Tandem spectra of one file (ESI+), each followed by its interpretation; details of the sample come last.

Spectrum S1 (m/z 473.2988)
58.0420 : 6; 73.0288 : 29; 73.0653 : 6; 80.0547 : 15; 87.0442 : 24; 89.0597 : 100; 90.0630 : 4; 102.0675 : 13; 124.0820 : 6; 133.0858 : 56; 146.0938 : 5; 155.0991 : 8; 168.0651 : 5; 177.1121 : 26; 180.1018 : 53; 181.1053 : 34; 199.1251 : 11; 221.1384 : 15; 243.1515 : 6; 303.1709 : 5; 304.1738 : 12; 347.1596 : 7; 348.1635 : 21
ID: Likely multiply charged ion. This ion alone may not settle the call. (p = 0.90) The spectrum may be mixed. RT = 9.5 min Energy setting: 30.

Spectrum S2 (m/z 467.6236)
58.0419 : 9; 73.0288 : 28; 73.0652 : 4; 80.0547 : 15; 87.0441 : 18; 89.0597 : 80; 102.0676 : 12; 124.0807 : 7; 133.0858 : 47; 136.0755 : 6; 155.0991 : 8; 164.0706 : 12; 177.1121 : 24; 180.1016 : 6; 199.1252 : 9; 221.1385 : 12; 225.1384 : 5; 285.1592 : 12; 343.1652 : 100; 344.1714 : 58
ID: Likely multiply charged ion. This ion alone may not settle the call. (p = 0.90) The spectrum may be mixed. RT = 9.5 min Energy setting: 30.

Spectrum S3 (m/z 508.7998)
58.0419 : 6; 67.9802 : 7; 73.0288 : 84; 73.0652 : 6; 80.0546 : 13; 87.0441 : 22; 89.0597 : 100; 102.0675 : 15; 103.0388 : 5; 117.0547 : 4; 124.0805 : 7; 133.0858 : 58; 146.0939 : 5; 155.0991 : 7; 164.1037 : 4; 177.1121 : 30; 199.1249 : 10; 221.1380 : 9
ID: Fragments with one fitting formula: 133.0858 C6H13O3+, 103.0388 C4H7O3+, 89.0597 C4H9O2+, 87.0441 C4H7O2+, 73.0652 C4H9O+, 73.0288 C3H5O2+. Often a marker: 133.0858 (polyethylene glycol unit), 89.0597 (polyethylene glycol unit); isomers are possible. No formula scored well. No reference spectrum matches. The spectrum may be mixed. RT = 9.5 min Energy setting: 30.

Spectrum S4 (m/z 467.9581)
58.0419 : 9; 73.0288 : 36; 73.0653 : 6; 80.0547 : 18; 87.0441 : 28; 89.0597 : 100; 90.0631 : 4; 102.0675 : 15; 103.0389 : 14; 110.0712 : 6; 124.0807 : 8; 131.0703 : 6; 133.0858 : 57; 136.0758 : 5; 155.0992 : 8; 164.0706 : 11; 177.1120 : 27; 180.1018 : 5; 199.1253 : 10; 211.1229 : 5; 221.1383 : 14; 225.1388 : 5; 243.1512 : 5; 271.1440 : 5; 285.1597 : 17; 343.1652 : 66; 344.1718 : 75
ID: Fragments with one fitting formula: 136.0758 C8H10NO+, 133.0858 C6H13O3+, 131.0703 C6H11O3+, 110.0712 C5H8N3+, 103.0389 C4H7O3+, 89.0597 C4H9O2+, 87.0441 C4H7O2+, 73.0653 C4H9O+, 73.0288 C3H5O2+. Often a marker: 133.0858 (polyethylene glycol unit), 89.0597 (polyethylene glycol unit); isomers are possible. No formula scored well. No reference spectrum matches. The spectrum may be mixed. RT = 9.5 min Energy setting: 30.

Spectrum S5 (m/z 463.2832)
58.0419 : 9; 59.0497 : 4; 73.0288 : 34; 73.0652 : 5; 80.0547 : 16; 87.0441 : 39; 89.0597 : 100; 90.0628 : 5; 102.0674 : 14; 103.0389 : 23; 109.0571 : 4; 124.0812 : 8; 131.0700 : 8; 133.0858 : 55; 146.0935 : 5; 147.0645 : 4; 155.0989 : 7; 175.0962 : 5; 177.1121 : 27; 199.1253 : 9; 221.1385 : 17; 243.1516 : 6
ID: Fragments with one fitting formula: 133.0858 C6H13O3+, 131.0700 C6H11O3+, 103.0389 C4H7O3+, 89.0597 C4H9O2+, 87.0441 C4H7O2+, 73.0288 C3H5O2+. Often a marker: 133.0858 (polyethylene glycol unit), 89.0597 (polyethylene glycol unit); isomers are possible. Candidate ion formulas, none certain: C23H44O7P+ (86% of fragment height). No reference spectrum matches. The spectrum may be mixed. RT = 9.5 min Energy setting: 30.

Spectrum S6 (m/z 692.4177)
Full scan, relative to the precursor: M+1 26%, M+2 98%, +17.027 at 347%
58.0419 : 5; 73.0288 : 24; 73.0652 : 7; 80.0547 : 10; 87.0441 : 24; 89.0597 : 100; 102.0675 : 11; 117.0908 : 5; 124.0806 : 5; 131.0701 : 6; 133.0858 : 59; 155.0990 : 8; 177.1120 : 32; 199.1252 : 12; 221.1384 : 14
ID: Fragments with one fitting formula: 133.0858 C6H13O3+, 131.0701 C6H11O3+, 117.0908 C6H13O2+, 89.0597 C4H9O2+, 87.0441 C4H7O2+, 73.0652 C4H9O+, 73.0288 C3H5O2+. Often a marker: 133.0858 (polyethylene glycol unit), 89.0597 (polyethylene glycol unit); isomers are possible. No formula scored well. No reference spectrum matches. RT = 9.5 min Energy setting: 30.

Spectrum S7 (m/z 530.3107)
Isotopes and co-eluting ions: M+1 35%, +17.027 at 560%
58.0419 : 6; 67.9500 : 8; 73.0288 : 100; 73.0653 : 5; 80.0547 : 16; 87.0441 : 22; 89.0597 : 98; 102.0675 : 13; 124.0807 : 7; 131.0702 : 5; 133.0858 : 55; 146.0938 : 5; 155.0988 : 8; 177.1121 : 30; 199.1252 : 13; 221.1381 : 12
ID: Candidate ion formulas, none certain: C30H44NO7+ (77% of fragment height). Assuming C30H44NO7+: peaks explained: 131.0702 C6H11O3+, 87.0441 C4H7O2+, 73.0653 C4H9O+, 73.0288 C3H5O2+. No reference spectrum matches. RT = 9.5 min Energy setting: 30.

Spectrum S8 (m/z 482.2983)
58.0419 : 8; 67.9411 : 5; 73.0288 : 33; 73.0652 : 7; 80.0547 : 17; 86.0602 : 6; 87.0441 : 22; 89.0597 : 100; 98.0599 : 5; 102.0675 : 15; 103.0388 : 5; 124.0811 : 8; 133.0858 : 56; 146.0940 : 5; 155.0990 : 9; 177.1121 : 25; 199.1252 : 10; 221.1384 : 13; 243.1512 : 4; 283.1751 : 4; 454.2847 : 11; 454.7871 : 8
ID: Likely multiply charged ion. This ion alone may not settle the call. (p = 0.90) The spectrum may be mixed. RT = 9.5 min Energy setting: 30.

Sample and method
Instrument: Thermo Scientific Q Exactive Plus
Accession: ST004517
